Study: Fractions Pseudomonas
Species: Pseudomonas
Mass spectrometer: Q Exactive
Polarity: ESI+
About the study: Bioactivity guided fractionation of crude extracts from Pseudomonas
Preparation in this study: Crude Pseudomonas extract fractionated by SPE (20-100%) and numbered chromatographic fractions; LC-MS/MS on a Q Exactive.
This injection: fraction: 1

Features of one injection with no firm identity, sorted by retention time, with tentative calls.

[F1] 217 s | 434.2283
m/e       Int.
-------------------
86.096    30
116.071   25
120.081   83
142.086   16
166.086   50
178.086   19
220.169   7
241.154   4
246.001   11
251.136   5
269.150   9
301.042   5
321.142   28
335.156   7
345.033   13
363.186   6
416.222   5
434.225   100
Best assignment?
Low-mass fragments fit 142.086 C7H12NO2+, 120.081 C8H10N+, 116.071 C5H10NO2+, 86.096 C5H12N+. Often a marker: 120.081 (phenylalanine immonium), 86.096 (leucine or isoleucine immonium); isomers are possible. No formula scored well. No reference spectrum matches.

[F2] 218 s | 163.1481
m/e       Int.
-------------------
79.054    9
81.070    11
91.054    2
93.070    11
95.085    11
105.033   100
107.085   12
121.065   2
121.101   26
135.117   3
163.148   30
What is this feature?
Ion formula probably C12H19+.

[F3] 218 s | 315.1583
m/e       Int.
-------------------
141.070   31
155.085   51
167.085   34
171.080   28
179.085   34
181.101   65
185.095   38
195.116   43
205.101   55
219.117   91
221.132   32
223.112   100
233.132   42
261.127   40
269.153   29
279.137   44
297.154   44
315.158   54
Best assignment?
Likely formula C19H22O4 ([M+H]+, ion C19H23O4+). Confidence 0.73.
Peak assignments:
  141.070 C11H9+
  155.085 C12H11+
  167.085 C13H11+
  171.080 C12H11O+
  179.085 C14H11+
  181.101 C14H13+
  195.116 C15H15+
  205.101 C16H13+
  219.117 C17H15+
  221.132 C17H17+
  223.112 C16H15O+
  233.132 C18H17+
  261.127 C19H17O+
  269.153 C18H21O2+
  279.137 C19H19O2+
  315.158 precursor
